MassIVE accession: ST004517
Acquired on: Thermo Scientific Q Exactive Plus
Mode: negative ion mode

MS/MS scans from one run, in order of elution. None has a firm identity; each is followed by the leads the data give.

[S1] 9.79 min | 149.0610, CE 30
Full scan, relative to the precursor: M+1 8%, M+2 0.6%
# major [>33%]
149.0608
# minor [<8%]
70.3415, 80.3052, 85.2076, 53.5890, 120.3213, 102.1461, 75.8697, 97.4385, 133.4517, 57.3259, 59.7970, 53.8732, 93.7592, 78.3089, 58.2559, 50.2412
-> The ion is C9H9O2-. This scan alone may not settle the call.

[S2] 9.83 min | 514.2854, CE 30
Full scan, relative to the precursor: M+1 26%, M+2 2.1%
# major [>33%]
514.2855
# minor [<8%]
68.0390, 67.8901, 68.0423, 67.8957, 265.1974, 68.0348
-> Best ion formula, uncertain: C26H44NO7S-. This scan alone may not settle the call.

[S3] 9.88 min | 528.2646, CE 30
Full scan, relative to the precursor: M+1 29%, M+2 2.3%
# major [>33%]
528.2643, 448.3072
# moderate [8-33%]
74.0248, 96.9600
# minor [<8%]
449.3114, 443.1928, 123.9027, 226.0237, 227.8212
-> [M-H]- of C26H43NO8S; a weak lead is CC(CCC(=O)NCC(=O)O)C1CCC2C3C(O)CC4CC(OS(=O)(=O)O)CCC4(C)C3CCC12C or something close to it. Likely class: Steroids and steroid derivatives.
Possible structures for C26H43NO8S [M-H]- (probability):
  CC(CCC(=O)NCC(=O)O)C1CCC2C3C(O)CC4CC(OS(=O)(=O)O)CCC4(C)C3CCC12C (0.15)
  glycochenodeoxycholic acid 7-sulfate, CC(CCC(=O)NCC(=O)O)C1CCC2C3C(OS(=O)(=O)O)CC4CC(O)CCC4(C)C3CCC12C (0.12)
  glycodeoxycholic acid 3-sulfate, CC(CCC(=O)NCC(=O)O)C1CCC2C3CCC4CC(OS(=O)(=O)O)CCC4(C)C3CC(O)C12C (0.05)
  not listed (0.68)
Peaks:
  74.0248 C2H4NO2-
  96.9600 HO4S-
  448.3072 C26H42NO5- loss of SO3
  528.2643 precursor

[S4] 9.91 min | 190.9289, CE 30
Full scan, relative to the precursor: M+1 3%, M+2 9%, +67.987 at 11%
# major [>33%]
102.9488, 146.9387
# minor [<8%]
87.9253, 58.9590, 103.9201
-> Likely inorganic or metal-containing ion.

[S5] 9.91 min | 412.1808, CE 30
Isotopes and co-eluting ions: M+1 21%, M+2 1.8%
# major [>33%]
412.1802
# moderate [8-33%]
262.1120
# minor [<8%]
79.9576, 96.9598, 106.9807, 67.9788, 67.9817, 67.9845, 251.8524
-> Best ion formula, uncertain: C20H30NO6S-.
Possible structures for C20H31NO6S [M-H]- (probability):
  Cc1c(O)cc2c(c1C)OC(C)(CCCC(C)C(=O)NCCS(=O)(=O)O)CC2 (in silico) (0.15)
  not listed (0.85)
Peaks:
  96.9598 HO4S-
  106.9807 C2H3O3S-
  262.1120 C11H20NO4S-
  412.1802 precursor

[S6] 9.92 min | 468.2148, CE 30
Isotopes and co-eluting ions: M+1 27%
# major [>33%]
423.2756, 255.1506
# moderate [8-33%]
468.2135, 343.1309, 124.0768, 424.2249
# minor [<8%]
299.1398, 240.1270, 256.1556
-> C25H30N3O6-; most likely C25H31N3O6 as [M-H]-. No structure assigned. Some main peaks are unassigned, so the spectrum may be mixed.

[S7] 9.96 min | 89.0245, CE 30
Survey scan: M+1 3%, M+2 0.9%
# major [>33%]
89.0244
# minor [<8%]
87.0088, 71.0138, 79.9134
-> The ion is C3H5O3-. May be an in-source fragment.

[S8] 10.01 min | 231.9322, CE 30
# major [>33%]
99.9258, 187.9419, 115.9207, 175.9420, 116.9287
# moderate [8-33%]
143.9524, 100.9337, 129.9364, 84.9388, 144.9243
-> Likely inorganic or metal-containing ion.

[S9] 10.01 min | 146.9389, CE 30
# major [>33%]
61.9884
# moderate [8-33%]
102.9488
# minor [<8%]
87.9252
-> Likely inorganic or metal-containing ion. The spectrum may be mixed.

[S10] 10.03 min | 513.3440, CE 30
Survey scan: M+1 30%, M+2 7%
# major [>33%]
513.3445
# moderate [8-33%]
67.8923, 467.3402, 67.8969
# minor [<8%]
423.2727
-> Best ion formula, uncertain: C28H49O8-. This scan alone may not settle the call.

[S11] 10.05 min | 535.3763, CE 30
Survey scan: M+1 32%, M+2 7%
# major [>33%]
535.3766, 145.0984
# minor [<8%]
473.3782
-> C30H51N2O6-; most likely C30H52N2O6 as [M-H]-. No structure assigned. Likely class: Steroids and steroid derivatives.
Possible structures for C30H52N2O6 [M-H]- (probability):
  Lys-CA, CC(CCC(=O)NC(CCCCN)C(=O)O)C1CCC2C3C(O)CC4CC(O)CCC4(C)C3CC(O)C12C (0.23)
  CC12CCC(O)CC1CC(O)C1C2CCC2(C)C(C(CO)CCC(=O)NC(CCCCN)C(=O)O)CCC12 (in silico) (0.03)
  not listed (0.74)
Peaks:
  145.0984 C6H13N2O2-
  535.3766 precursor

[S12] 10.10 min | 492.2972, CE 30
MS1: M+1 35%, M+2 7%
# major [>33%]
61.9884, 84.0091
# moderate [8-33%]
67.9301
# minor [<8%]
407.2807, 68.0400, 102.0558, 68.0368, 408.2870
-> Best ion formula, uncertain: C27H42NO7-. This scan alone may not settle the call.
Peaks:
  84.0091 C3H2NO2-
  102.0558 C4H8NO2-
  407.2807 C24H39O5- loss of C3H3NO2

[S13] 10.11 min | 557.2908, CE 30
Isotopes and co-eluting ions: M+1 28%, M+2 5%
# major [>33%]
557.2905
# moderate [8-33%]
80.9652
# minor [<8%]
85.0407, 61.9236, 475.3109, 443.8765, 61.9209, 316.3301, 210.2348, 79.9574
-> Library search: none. Formula candidates: C27H45N2O8S-, score 0.13.

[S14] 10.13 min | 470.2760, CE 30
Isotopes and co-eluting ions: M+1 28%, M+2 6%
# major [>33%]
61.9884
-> Best ion formula, uncertain: C24H40NO8-. This scan alone may not settle the call.

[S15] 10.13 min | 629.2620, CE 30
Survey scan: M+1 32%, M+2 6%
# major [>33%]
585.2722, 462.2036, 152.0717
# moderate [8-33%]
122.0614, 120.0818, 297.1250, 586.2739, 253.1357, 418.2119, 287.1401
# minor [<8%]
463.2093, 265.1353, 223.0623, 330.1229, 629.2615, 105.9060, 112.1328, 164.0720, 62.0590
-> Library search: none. Formula candidates: C34H37N4O8-, score 0.13. Precursor loses CO2 to 585.2722.
